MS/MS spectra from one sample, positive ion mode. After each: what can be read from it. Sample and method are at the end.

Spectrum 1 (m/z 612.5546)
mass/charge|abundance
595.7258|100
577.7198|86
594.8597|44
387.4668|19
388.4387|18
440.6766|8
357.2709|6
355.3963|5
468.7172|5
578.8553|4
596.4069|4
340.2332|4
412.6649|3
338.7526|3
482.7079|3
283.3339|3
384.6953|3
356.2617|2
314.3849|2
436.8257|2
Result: The ion is C37H74NO5+. A better scan would help confirm this. Some main peaks are unassigned, so the spectrum may be mixed. Elutes at 61.8 min.

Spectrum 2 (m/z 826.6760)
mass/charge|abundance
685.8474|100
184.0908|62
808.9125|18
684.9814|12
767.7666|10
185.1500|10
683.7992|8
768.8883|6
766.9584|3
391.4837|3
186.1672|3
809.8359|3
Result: Ion formula probably C48H92NO9+. Another ion of the same compound would help confirm this. Some main peaks are unassigned, so the spectrum may be mixed. Elutes at 61.2 min.

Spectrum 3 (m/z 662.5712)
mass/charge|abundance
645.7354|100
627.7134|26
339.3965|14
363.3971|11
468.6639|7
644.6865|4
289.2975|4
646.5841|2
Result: The ion is C41H76NO5+. A better scan would help confirm this. Some main peaks are unassigned, so the spectrum may be mixed. Elutes at 61.3 min.

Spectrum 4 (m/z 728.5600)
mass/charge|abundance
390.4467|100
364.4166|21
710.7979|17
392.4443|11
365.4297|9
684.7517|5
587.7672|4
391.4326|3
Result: The ion is C41H79NO7P+. A better scan would help confirm this. Some main peaks are unassigned, so the spectrum may be mixed. Elutes at 61.0 min.

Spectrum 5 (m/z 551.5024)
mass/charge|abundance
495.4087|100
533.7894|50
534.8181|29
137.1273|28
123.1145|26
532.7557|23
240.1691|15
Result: The ion is C35H67O4+. A better scan would help confirm this. Elutes at 61.6 min.

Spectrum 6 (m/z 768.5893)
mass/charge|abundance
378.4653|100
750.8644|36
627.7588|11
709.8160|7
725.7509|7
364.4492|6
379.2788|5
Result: Ion formula probably C44H83NO7P+. Some main peaks are unassigned, so the spectrum may be mixed. Elutes at 61.5 min.

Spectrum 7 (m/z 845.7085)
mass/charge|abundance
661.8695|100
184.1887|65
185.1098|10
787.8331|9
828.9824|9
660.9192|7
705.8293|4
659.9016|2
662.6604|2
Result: Ion formula probably C48H98N2O7P+. Some main peaks are unassigned, so the spectrum may be mixed. Elutes at 61.3 min.

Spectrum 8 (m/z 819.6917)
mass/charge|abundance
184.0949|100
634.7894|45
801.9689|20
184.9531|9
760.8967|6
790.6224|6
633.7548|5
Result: Ion formula probably C46H96N2O7P+. A better scan would help confirm this. Elutes at 61.7 min.

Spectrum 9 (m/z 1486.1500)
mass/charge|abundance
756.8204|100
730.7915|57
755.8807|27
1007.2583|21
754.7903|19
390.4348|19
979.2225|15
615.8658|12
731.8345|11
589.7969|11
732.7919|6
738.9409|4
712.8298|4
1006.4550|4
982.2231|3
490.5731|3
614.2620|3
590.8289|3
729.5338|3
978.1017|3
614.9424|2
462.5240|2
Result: Ion formula probably C82H164N2NaO14P2+. Another ion of the same compound would help confirm this. Some main peaks are unassigned, so the spectrum may be mixed. Elutes at 61.2 min.

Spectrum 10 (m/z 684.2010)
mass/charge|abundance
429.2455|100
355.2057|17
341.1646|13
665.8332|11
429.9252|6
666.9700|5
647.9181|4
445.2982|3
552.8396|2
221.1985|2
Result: Reads as siloxane background ion. A better scan would help confirm this. Confidence 0.93. Elutes at 61.7 min.

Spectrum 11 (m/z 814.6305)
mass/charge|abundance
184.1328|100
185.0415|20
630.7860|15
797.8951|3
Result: Likely the lipid PC 38:2 (C46H88NO8P, [M+H]+). Confidence 0.74. Elutes at 61.1 min.
Assigned peaks: m/z 184.1328 C10H18NO2+

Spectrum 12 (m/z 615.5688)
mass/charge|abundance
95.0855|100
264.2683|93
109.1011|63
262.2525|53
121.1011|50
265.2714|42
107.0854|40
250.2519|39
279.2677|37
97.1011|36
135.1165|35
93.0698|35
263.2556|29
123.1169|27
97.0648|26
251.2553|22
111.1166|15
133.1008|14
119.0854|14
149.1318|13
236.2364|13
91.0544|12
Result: By mass alone: 149.1318 C11H17+, 135.1165 C10H15+, 133.1008 C10H13+, 123.1169 C9H15+, 121.1011 C9H13+, 119.0854 C9H11+, 111.1166 C8H15+, 109.1011 C8H13+, 107.0854 C8H11+, 97.1011 C7H13+, 97.0648 C6H9O+, 95.0855 C7H11+, 93.0698 C7H9+, 91.0544 C7H7+. Elutes at 61.6 min.

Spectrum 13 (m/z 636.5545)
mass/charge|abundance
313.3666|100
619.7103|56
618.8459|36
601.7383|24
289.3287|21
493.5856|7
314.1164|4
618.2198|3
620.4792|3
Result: Ion formula probably C39H74NO5+. A better scan would help confirm this. Some main peaks are unassigned, so the spectrum may be mixed. Elutes at 61.6 min.

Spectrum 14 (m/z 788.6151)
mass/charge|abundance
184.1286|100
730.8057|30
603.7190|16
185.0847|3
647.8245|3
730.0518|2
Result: Ion formula probably C44H87NO8P+. Some main peaks are unassigned, so the spectrum may be mixed. Elutes at 61.2 min.

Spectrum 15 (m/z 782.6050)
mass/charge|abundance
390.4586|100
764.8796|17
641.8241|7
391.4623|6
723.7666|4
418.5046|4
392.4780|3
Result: Ion formula probably C45H85NO7P+. A better scan would help confirm this. Some main peaks are unassigned, so the spectrum may be mixed. Elutes at 61.7 min.

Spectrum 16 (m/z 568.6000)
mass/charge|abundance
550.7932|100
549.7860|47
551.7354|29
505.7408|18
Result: Reads as inorganic or metal-containing ion. A better scan would help confirm this. Confidence 0.78. Elutes at 61.6 min.

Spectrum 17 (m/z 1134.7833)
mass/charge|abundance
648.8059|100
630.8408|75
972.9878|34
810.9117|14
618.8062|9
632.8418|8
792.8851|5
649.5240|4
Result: The ion is C60H112NO18+. A better scan would help confirm this. Elutes at 61.7 min.

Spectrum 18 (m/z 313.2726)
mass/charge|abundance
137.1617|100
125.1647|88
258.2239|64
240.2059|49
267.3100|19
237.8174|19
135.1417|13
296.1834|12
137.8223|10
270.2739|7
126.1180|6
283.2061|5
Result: The ion is C19H37O3+. A better scan would help confirm this. Some main peaks are unassigned, so the spectrum may be mixed. Elutes at 61.6 min.

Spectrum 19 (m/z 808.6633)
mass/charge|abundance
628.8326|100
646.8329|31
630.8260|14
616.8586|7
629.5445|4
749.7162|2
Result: The ion is C48H90NO8+. A better scan would help confirm this. Some main peaks are unassigned, so the spectrum may be mixed. Elutes at 61.2 min.

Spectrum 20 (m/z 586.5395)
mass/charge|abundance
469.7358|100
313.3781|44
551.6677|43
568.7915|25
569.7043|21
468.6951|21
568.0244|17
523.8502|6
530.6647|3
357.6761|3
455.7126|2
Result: Ion formula probably C35H72NO5+. A better scan would help confirm this. Some main peaks are unassigned, so the spectrum may be mixed. Elutes at 61.5 min.

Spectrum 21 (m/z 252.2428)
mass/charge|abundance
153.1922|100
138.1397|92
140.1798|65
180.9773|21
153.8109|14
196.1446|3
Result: The ion is C15H30N3+. A better scan would help confirm this. Some main peaks are unassigned, so the spectrum may be mixed. Elutes at 61.7 min.

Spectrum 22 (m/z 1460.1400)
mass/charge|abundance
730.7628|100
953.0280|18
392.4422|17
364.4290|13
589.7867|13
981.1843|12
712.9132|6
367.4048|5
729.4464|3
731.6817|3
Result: The ion is C82H161N2O14P2+. Another ion of the same compound would help confirm this. Some main peaks are unassigned, so the spectrum may be mixed. Elutes at 61.1 min.

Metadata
Sample origin: Homo sapiens
MS platform: LTQ Orbitrap Velos
Preparation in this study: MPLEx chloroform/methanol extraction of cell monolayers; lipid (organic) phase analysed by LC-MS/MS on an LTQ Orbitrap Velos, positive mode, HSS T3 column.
This injection: treatment: icMERS-CoV infection; time: 0 h; method: lipidomics LC-MS/MS positive mode, HSS T3 column, LTQ Orbitrap Velos; material: primary human airway epithelial cells
Study: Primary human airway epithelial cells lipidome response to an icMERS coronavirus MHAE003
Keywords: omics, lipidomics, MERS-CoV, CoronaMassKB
